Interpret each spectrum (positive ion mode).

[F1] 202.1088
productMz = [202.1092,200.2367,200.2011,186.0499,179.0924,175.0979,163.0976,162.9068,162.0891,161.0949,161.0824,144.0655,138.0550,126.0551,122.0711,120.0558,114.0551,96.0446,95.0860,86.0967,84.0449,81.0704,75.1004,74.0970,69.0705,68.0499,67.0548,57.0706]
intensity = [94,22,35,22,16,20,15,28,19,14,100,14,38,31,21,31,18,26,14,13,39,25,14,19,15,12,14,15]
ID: Ion formula C10H12N5+; adduct and structure open. A better scan would help confirm this. tR 3.6 min.

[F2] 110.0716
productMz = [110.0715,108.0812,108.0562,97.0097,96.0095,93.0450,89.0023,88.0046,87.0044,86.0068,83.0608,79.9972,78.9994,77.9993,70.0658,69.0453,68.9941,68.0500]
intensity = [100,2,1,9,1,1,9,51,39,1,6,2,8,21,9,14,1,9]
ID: Ion formula C5H8N3+; adduct and structure open. A better scan would help confirm this. tR 3.6 min.

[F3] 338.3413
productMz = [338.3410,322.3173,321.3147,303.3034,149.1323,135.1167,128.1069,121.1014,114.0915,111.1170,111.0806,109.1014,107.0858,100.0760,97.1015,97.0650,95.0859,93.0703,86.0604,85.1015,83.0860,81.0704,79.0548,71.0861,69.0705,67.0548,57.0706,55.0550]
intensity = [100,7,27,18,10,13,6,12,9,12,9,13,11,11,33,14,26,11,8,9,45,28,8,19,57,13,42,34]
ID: Tentatively the lipid FA 22:1 amide (C22H43NO, [M+H]+). tR 3.6 min.
Peaks:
- 55.0550 C4H7+
- 57.0706 C4H9+
- 67.0548 C5H7+
- 69.0705 C5H9+
- 71.0861 C5H11+
- 79.0548 C6H7+
- 81.0704 C6H9+
- 83.0860 C6H11+
- 85.1015 C6H13+
- 86.0604 C4H8NO+
- 93.0703 C7H9+
- 95.0859 C7H11+
- 97.0650 C6H9O+
- 97.1015 C7H13+
- 100.0760 C5H10NO+
- 107.0858 C8H11+
- 109.1014 C8H13+
- 111.0806 C7H11O+
- 111.1170 C8H15+
- 114.0915 C6H12NO+
- 121.1014 C9H13+
- 128.1069 C7H14NO+
- 135.1167 C10H15+
- 149.1323 C11H17+ loss of C11H27NO
- 321.3147 C22H41O+ loss of NH3
- 338.3410 precursor

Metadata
Organism or sample type: Mus musculus
Acquired on: Q Exactive
Study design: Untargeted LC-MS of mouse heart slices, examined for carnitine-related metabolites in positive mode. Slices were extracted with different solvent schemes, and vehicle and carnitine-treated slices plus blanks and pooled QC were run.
Method: C8 column, positive mode, Q Exactive
Run type: standard
Title: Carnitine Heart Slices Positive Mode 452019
